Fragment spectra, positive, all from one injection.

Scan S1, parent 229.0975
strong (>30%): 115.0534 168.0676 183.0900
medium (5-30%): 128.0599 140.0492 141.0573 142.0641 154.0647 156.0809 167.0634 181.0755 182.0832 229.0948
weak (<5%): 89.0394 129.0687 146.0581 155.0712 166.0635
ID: Ion formula C13H13N2O2+; adduct and structure open. Observed at 5.8 min.
Assigned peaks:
  229.0948 = C13H13N2O2+ precursor
  182.0832 = C12H10N2+•
  181.0755 = C12H9N2+ loss of CH4O2
  168.0676 = C11H8N2+•
  156.0809 = C11H10N+ loss of C2H3NO2
  154.0647 = C11H8N+ loss of C2H5NO2
  142.0641 = C10H8N+ loss of C3H5NO2
  140.0492 = C10H6N+ loss of C3H7NO2
  115.0534 = C9H7+
  89.0394 = C7H5+

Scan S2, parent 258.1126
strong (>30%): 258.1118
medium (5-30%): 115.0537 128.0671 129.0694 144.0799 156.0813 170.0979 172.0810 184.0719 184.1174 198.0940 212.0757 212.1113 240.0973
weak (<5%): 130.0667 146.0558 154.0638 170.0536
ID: Neutral losses: C5H7NO3 to 129.0694. Low-mass fragments fit 170.0979 C12H12N+, 156.0813 C11H10N+. No confident formula. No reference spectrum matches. Observed at 5.8 min.

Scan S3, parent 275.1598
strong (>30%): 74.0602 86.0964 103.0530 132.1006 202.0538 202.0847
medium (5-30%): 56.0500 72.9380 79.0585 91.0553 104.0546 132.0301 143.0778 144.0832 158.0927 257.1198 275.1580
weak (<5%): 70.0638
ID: Tentative composition C12H23N2O5+. Observed at 5.8 min.

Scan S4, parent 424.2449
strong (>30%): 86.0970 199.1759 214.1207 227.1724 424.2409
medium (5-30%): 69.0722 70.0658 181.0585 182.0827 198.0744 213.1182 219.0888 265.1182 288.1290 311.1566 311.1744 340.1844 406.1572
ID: Tentative composition C21H34N3O6+. Much of the strong signal is not assigned to this ion. Observed at 5.8 min.

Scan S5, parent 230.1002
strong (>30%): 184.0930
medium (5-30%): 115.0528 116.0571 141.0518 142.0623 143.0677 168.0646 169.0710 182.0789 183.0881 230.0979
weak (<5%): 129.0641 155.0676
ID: Ion formula C13H13N2O2+; adduct and structure open. What was isolated is the M+1 isotope of that ion. Observed at 5.9 min.

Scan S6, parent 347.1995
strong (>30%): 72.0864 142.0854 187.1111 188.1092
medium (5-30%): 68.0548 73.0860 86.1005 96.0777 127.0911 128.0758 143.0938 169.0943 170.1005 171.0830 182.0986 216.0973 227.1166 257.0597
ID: Tentative composition C15H28N3O6+. What was isolated is the M+1 isotope of that ion. Observed at 5.9 min.

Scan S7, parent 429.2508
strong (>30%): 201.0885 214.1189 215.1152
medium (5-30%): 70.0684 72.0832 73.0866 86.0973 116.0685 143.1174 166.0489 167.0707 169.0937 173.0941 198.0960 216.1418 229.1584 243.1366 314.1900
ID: Low-mass fragments fit 86.0973 C5H12N+. Commonly read as 86.0973 (leucine or isoleucine immonium), though other structures fit. No confident formula. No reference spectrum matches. Observed at 5.9 min.

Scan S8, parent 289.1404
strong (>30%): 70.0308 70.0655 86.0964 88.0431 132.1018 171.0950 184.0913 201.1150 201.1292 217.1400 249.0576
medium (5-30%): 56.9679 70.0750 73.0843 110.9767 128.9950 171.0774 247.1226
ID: Low-mass fragments fit 86.0964 C5H12N+, 70.0655 C4H8N+. Commonly read as 86.0964 (leucine or isoleucine immonium), 70.0655 (proline immonium), though other structures fit. No confident formula. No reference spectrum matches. Observed at 5.9 min.

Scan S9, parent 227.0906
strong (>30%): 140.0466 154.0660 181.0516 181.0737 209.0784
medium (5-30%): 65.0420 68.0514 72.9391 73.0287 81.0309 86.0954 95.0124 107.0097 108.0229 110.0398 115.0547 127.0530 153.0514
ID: Low-mass fragments fit 115.0547 C9H7+, 95.0124 C5H3O2+, 73.0287 C3H5O2+. No confident formula. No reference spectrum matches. Observed at 5.9 min.

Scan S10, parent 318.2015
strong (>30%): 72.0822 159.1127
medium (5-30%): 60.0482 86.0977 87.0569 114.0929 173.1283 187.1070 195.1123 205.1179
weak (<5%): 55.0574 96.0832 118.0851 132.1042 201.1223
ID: C14H28N3O5+; most likely C14H27N3O5 as [M+H]+. No structure assigned. A better scan would help confirm this. Observed at 5.9 min.
Assigned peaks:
  205.1179 = C8H17N2O4+
  187.1070 = C8H15N2O3+
  173.1283 = C8H17N2O2+
  159.1127 = C7H15N2O2+
  86.0977 = C5H12N+
Candidates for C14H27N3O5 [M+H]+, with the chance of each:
  0.14 Ser-Val-Leu, CC(C)CC(NC(=O)C(NC(=O)C(N)CO)C(C)C)C(=O)O
  0.10 Ser-Val-Ile, CCC(C)C(NC(=O)C(NC(=O)C(N)CO)C(C)C)C(=O)O
  0.76 something else

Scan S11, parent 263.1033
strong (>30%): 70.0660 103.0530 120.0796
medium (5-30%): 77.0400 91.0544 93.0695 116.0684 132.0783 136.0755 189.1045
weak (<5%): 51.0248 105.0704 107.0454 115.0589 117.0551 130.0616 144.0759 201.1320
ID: Low-mass fragments fit 93.0695 C7H9+, 91.0544 C7H7+, 70.0660 C4H8N+. Commonly read as 70.0660 (proline immonium), though other structures fit. No confident formula. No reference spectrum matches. Observed at 5.9 min.

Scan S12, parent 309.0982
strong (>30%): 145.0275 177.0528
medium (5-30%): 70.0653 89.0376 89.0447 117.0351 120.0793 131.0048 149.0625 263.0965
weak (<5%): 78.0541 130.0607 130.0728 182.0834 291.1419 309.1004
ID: Ion formula C15H17O7+; adduct and structure open. May be an in-source fragment. Much of the strong signal is not assigned to this ion. Observed at 5.9 min.

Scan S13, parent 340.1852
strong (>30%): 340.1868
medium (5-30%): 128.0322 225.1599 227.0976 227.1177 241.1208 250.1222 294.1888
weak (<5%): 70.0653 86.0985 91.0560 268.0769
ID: Ion formula C14H27N3NaO5+; adduct and structure open. Another ion of the same compound would help confirm this. Observed at 5.9 min.

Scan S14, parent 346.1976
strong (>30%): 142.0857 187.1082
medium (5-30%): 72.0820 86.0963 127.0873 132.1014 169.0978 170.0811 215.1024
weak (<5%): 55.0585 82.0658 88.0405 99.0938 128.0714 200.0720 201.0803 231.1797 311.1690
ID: Tentatively Asp-Val-Leu, CC(C)CC(NC(=O)C(NC(=O)C(N)CC(=O)O)C(C)C)C(=O)O or a related isomer (C15H27N3O6, [M+H]+). Observed at 5.9 min.
Assigned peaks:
  215.1024 = C9H15N2O4+
  187.1082 = C8H15N2O3+
  170.0811 = C8H12NO3+
  169.0978 = C8H13N2O2+
  142.0857 = C7H12NO2+
  132.1014 = C6H14NO2+
  127.0873 = C6H11N2O+
  88.0405 = C3H6NO2+
  86.0963 = C5H12N+
  72.0820 = C4H10N+
Candidates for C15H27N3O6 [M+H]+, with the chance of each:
  0.17 Asp-Val-Leu, CC(C)CC(NC(=O)C(NC(=O)C(N)CC(=O)O)C(C)C)C(=O)O
  0.08 Asp-Val-Ile, CCC(C)C(NC(=O)C(NC(=O)C(N)CC(=O)O)C(C)C)C(=O)O
  0.75 something else

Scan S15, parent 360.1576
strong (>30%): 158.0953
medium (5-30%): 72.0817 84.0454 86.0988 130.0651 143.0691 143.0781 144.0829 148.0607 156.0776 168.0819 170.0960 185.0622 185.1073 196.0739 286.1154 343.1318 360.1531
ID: Ion formula C18H22N3O5+; adduct and structure open. A better scan would help confirm this. Observed at 5.9 min.

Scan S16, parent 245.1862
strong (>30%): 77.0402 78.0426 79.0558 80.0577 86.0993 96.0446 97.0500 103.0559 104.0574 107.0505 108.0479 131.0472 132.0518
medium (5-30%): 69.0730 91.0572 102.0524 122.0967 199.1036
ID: No confident formula. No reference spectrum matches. Observed at 5.9 min.

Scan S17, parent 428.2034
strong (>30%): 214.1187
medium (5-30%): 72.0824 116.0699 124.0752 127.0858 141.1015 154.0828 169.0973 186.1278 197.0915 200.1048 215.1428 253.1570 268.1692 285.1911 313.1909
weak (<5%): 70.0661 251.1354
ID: Low-mass fragments fit 116.0699 C5H10NO2+. No confident formula. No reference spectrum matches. Observed at 5.9 min.

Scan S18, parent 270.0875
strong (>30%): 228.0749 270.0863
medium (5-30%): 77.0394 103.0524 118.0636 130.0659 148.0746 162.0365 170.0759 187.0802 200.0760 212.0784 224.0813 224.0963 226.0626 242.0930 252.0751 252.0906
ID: Neutral losses: CO to 242.0930. Low-mass fragments fit 130.0659 C9H8N+, 77.0394 C6H5+. Commonly read as 130.0659 (indole methylene), though other structures fit. No confident formula. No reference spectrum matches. Observed at 6.0 min.

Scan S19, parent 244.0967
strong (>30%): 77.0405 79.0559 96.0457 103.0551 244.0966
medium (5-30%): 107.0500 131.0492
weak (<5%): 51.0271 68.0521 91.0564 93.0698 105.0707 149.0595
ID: C14H14NO3+; most likely C14H13NO3 as [M+H]+. No structure assigned. Observed at 6.0 min.
Assigned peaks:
  244.0966 = C14H14NO3+ precursor
  131.0492 = C9H7O+
  107.0500 = C7H7O+
  103.0551 = C8H7+
  96.0457 = C5H6NO+

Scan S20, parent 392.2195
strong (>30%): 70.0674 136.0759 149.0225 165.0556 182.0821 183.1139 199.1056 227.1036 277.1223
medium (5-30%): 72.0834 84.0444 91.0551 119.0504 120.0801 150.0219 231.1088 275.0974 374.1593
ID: Tentative composition C20H30N3O5+. This spectrum alone may not be enough to confirm it. Observed at 6.0 min.
Assigned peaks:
  277.1223 = C19H17O2+
  227.1036 = C10H15N2O4+
  183.1139 = C9H15N2O2+
  182.0821 = C9H12NO3+
  165.0556 = C9H9O3+
  136.0759 = C8H10NO+
  120.0801 = C8H10N+
  119.0504 = C8H7O+
  91.0551 = C7H7+
  84.0444 = C4H6NO+

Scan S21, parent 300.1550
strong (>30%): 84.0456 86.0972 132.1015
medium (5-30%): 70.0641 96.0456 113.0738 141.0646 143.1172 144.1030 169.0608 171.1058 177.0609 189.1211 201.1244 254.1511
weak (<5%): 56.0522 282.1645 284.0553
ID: C13H22N3O5+; most likely C13H21N3O5 as [M+H]+. No structure assigned. Observed at 6.0 min.
Assigned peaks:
  254.1511 = C12H20N3O3+ loss of CH2O2
  201.1244 = C9H17N2O3+ loss of C4H5NO2
  169.0608 = C7H9N2O3+
  144.1030 = C7H14NO2+
  143.1172 = C7H15N2O+
  132.1015 = C6H14NO2+
  96.0456 = C5H6NO+
  86.0972 = C5H12N+
  84.0456 = C4H6NO+
  70.0641 = C4H8N+
Candidates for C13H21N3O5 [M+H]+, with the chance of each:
  0.15 CC(C)CC(NC(=O)CNC(=O)C1CCC(=O)N1)C(=O)O (in silico)
  0.85 something else

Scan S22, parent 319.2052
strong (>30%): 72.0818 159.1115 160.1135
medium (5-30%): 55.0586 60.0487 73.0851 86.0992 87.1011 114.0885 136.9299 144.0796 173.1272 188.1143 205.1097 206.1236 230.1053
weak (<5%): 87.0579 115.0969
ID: Ion formula C14H28N3O5+; adduct and structure open. What was isolated is the M+1 isotope of that ion. Observed at 6.0 min.

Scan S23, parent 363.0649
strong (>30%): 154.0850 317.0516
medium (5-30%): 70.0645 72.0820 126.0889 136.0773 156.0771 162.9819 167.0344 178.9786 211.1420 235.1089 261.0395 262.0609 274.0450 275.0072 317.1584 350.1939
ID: Low-mass fragments fit 72.0820 C4H10N+, 70.0645 C4H8N+. Candidate ion formulas, none certain: C9H17N4NaO8P+ (score 0.15, explains 76%). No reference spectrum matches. Observed at 6.0 min.

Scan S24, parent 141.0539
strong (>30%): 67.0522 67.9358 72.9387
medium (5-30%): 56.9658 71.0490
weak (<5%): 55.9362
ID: Tentative composition C7H9O3+. Much of the strong signal is not assigned to this ion. Observed at 6.0 min.

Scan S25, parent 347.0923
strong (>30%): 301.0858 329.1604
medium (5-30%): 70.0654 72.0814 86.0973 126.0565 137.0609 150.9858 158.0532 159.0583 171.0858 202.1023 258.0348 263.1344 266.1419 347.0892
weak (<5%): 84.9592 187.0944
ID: Low-mass fragments fit 137.0609 C8H9O2+, 86.0973 C5H12N+, 72.0814 C4H10N+, 70.0654 C4H8N+. No confident formula. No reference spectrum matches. Observed at 6.0 min.

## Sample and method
Source given for the study: vinegar
Instrument: Agilent 5977B,  TripleTOF5600
Material: commercial vinegar
Title: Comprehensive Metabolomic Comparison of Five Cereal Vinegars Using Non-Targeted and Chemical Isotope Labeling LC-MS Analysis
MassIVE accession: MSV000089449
